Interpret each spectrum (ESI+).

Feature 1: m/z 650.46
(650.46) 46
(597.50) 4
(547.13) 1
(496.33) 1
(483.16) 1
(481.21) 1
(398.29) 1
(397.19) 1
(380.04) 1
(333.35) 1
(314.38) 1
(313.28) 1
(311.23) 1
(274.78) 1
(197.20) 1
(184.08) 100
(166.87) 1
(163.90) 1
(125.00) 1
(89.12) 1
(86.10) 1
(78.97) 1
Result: Ion formula probably C34H69NO8P+. This scan alone may not settle the call. Eluted at 129 s.

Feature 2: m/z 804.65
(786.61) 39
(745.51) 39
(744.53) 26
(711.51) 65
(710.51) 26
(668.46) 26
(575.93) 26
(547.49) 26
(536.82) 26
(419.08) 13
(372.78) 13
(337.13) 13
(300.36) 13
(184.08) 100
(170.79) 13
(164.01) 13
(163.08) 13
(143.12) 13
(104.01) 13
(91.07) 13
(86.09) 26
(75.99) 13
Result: Ion formula probably C45H91NO8P+. Eluted at 134 s.

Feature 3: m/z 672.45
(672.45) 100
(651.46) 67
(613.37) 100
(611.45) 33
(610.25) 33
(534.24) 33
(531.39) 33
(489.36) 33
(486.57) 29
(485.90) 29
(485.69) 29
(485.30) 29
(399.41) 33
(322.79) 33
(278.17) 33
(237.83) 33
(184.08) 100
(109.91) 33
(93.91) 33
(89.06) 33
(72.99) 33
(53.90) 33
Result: Ion formula probably C34H68NNaO8P+. This ion alone may not settle the call. Eluted at 128 s.

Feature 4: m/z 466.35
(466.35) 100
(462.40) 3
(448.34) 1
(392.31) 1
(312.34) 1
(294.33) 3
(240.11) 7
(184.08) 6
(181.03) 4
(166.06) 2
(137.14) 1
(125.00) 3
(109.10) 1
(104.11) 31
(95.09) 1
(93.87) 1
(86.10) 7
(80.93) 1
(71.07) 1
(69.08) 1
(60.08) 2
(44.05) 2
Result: Ion formula probably C27H48NO5+. This spectrum alone may not be enough to confirm it. Eluted at 157 s.

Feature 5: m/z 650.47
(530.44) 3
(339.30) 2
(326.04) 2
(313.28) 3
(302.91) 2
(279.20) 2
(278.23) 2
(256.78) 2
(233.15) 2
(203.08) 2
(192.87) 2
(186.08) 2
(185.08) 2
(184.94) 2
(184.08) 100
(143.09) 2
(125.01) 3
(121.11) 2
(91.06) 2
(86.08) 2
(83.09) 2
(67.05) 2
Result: The ion is C34H69NO8P+. This scan alone may not settle the call. Eluted at 127 s.

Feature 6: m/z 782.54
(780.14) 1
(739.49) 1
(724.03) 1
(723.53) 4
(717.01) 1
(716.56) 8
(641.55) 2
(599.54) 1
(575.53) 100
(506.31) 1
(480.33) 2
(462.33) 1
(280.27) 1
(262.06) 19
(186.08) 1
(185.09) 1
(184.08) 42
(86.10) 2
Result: Ion formula probably C43H77NO9P+. Eluted at 132 s.

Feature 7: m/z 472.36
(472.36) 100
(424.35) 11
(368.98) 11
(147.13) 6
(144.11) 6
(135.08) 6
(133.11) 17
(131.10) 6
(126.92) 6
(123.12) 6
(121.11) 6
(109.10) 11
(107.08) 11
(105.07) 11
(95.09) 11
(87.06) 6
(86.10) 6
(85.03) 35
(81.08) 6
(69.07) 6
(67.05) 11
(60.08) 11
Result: Ion formula probably C26H50NO6+. This spectrum alone may not be enough to confirm it. Eluted at 138 s.

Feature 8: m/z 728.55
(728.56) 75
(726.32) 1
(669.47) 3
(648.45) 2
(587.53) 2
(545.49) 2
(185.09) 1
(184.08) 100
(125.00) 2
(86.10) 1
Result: Ion formula probably C41H79NO7P+. This spectrum alone may not be enough to confirm it. Eluted at 129 s.

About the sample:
Source: Homo sapiens
Acquired on: ABI Sciex 6600 TripleTOF
Material: breast cancer cells
Genotype: wild type
Strain: MCF-7
This injection: chromatography: Reversed phase; ACQUITY UPLC BEH Amide (100 x 2.1mm,1.7um); sample source: MCF-7 cell; treatment: Wild-type
Data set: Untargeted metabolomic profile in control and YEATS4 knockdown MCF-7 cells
